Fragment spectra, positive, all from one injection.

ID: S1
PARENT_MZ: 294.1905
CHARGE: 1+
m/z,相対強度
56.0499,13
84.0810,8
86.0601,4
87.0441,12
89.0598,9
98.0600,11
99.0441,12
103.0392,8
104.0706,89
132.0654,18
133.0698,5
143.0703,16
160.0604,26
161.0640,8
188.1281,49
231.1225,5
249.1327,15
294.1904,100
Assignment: Ion C13H28NO6+, likely [M+H]+ of C13H27NO6; structure open. A better scan would help confirm this. Confidence 0.79. Observed at 1.4 min.
Assigned peaks: 294.1904 C13H28NO6+ precursor; 249.1327 C11H21O6+; 231.1225 C11H19O5+; 188.1281 C9H18NO3+; 160.0604 C6H10NO4+; 143.0703 C7H11O3+; 132.0654 C5H10NO3+; 104.0706 C4H10NO2+; 103.0392 C4H7O3+; 99.0441 C5H7O2+; 98.0600 C5H8NO+; 89.0598 C4H9O2+; 87.0441 C4H7O2+; 86.0601 C4H8NO+; 84.0810 C5H10N+; 56.0499 C3H6N+

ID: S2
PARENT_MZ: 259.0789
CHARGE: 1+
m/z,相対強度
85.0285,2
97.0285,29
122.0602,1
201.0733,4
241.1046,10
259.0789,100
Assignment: Ion C9H16NaO7+, likely [M+Na]+ of C9H16O7; structure open. Another ion of the same compound would help confirm this. Confidence 0.76. Observed at 1.4 min.
Assigned peaks: 259.0789 C9H16NaO7+ precursor; 201.0733 C7H14NaO5+; 97.0285 C5H5O2+; 85.0285 C4H5O2+

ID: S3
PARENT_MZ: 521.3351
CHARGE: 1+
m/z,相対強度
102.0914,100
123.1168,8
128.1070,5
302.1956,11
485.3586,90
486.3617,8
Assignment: Tentative composition C22H50NO12+. The selected precursor is its M+1 isotope peak. Observed at 1.4 min.

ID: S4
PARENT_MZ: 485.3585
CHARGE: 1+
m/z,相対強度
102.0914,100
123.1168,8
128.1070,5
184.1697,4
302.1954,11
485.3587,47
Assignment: [M+H]+ of C26H48N2O6, probably CC1(C)CC(OC(=O)CCC(=O)OC2CC(C)(C)N(CCO)C(C)(C)C2)CC(C)(C)N1CCO. Likely class: Piperidines. Confidence 0.72. Observed at 1.4 min.
Assigned peaks: 485.3587 C26H49N2O6+ precursor; 302.1954 C15H28NO5+; 184.1697 C11H22NO+; 128.1070 C7H14NO+; 123.1168 C9H15+; 102.0914 C5H12NO+
Candidates for C26H48N2O6 [M+H]+, with the chance of each: 0.72 CC1(C)CC(OC(=O)CCC(=O)OC2CC(C)(C)N(CCO)C(C)(C)C2)CC(C)(C)N1CCO; 0.04 CCON1C(C)(C)CC(OC(=O)CCC(=O)OC2CC(C)(C)N(OCC)C(C)(C)C2)CC1(C)C; 0.24 something else

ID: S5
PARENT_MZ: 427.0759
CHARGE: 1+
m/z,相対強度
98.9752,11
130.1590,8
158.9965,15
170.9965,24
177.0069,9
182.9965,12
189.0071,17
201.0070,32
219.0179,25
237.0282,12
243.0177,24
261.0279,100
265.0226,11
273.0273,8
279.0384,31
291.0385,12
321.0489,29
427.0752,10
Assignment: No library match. Ranked ion formulas (unconfirmed): C11H25O13P2+, score 0.18; C12H19N4O11S+, score 0.11. Precursor loses C6H10O5 to 265.0226. Fragments with one fitting formula: 130.1590 C8H20N+. Observed at 1.5 min.

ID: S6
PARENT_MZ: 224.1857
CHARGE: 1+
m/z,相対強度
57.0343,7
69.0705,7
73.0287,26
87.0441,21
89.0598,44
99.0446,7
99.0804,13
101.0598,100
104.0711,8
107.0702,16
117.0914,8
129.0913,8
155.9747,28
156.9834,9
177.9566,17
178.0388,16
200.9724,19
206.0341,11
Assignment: Tentative composition C10H26NO4+. Confidence 0.51. Observed at 1.5 min.
Assigned peaks: 129.0913 C7H13O2+; 117.0914 C6H13O2+; 107.0702 C4H11O3+; 104.0711 C4H10NO2+; 101.0598 C5H9O2+; 99.0804 C6H11O+; 99.0446 C5H7O2+; 89.0598 C4H9O2+; 87.0441 C4H7O2+; 73.0287 C3H5O2+; 69.0705 C5H9+; 57.0343 C3H5O+

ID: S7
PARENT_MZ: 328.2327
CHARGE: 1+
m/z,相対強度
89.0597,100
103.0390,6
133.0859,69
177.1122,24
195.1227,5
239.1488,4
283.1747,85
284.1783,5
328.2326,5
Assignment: Tentatively CCOCCOCCOCCOCCOCCOCCO (C14H30O7, [M+NH4]+). Confidence 0.63. Observed at 1.5 min.
Assigned peaks: 328.2326 C14H34NO7+ precursor; 283.1747 C12H27O7+; 239.1488 C10H23O6+; 195.1227 C8H19O5+; 177.1122 C8H17O4+; 103.0390 C4H7O3+; 89.0597 C4H9O2+
Candidates for C14H30O7 [M+NH4]+, with the chance of each: 0.63 CCOCCOCCOCCOCCOCCOCCO; 0.37 something else

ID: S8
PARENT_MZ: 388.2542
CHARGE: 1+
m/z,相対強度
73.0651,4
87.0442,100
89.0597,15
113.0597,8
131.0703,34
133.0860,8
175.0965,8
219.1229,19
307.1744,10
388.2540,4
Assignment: Tentatively Octaethylene glycol, OCCOCCOCCOCCOCCOCCOCCOCCO (C16H34O9, [M+NH4]+). Likely class: Organooxygen compounds. Confidence 0.66. Observed at 1.5 min.
Assigned peaks: 388.2540 C16H38NO9+ precursor; 307.1744 C14H27O7+; 175.0965 C8H15O4+; 131.0703 C6H11O3+; 113.0597 C6H9O2+; 89.0597 C4H9O2+; 87.0442 C4H7O2+; 73.0651 C4H9O+
Candidates for C16H34O9 [M+NH4]+, with the chance of each: 0.66 Octaethylene glycol, OCCOCCOCCOCCOCCOCCOCCOCCO; 0.34 something else

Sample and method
Source given for the study: environmental samples
Mass spectrometer: Q Exactive
Preparation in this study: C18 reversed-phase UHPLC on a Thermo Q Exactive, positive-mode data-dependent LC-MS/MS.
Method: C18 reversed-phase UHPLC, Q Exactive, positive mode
Study: EMP 500 Metabolomics
Tags: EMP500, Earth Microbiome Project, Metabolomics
